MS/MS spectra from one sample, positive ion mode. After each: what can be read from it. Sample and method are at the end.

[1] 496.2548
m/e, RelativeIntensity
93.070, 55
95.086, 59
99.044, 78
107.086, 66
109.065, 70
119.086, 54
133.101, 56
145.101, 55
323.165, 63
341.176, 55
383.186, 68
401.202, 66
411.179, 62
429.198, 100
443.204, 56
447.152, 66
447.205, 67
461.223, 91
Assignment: C25H38NO9+; most likely C25H34O9 as [M+NH4]+. No structure assigned. A better scan would help confirm this. tR 8.2 min.

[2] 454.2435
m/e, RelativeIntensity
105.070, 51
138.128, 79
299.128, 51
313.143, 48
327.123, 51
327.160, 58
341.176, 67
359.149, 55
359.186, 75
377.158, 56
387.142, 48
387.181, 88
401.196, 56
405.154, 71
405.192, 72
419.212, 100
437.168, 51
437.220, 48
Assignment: The ion is C23H36NO8+. tR 8.2 min.

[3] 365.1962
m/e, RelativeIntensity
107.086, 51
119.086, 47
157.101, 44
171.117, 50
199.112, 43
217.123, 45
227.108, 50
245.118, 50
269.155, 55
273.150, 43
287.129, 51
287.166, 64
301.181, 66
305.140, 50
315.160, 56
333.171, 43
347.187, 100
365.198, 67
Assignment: Mass differences fit CH4O to 333.171, CH2O2 + H2O to 301.181. C20H29O6+; most likely C20H28O6 as [M+H]+. No structure assigned. tR 8.2 min.

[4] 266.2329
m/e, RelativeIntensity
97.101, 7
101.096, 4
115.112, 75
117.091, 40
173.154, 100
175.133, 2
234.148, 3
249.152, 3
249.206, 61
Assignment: Mass differences fit NH3 to 249.206. Likely Tri(propylene glycol) butyl ether, CCCCOCC(C)OCC(C)OCC(C)O (C13H28O4, [M+NH4]+). Likely class: Organooxygen compounds. tR 8.2 min.
Structure candidates for C13H28O4 [M+NH4]+, most likely first: Tri(propylene glycol) butyl ether, CCCCOCC(C)OCC(C)OCC(C)O 71%; 3-[3-(3-butoxypropoxy)propoxy]propan-1-ol, CCCCOCCCOCCCOCCCO 8%; something else 21%

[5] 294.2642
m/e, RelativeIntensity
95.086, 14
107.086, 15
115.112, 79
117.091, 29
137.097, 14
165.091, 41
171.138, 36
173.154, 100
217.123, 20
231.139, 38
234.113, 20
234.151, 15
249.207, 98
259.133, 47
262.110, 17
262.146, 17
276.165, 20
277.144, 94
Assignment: Mass differences fit C2H7N to 249.207. C15H36NO4+; most likely C15H32O4 as [M+NH4]+. No structure assigned. tR 8.2 min.

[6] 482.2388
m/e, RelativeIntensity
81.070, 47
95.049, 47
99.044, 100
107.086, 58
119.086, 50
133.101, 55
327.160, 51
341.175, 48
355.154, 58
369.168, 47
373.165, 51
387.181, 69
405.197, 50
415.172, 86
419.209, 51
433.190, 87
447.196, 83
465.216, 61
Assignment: C24H36NO9+; most likely C24H32O9 as [M+NH4]+. No structure assigned. A better scan would help confirm this. tR 8.3 min.

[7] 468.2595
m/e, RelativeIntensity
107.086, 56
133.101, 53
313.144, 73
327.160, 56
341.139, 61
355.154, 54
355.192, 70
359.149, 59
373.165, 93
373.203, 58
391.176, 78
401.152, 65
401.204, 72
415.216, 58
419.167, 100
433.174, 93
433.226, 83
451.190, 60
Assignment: The ion is C24H38NO8+. tR 8.4 min.

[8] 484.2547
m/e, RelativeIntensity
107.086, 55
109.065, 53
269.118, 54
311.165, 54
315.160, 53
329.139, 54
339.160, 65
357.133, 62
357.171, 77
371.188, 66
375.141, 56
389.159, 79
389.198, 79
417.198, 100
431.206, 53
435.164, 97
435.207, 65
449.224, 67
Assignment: C24H38NO9+; most likely C24H34O9 as [M+NH4]+. No structure assigned. A better scan would help confirm this. tR 8.4 min.

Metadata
Source given for the study: environmental samples
Acquired on: Q Exactive
Study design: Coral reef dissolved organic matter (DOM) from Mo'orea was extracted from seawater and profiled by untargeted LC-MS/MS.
Method: Q Exactive LC-MS/MS, PPL extract
Material: seawater DOM (PPL extract)
Setting: coral reef, Mo'orea
Title: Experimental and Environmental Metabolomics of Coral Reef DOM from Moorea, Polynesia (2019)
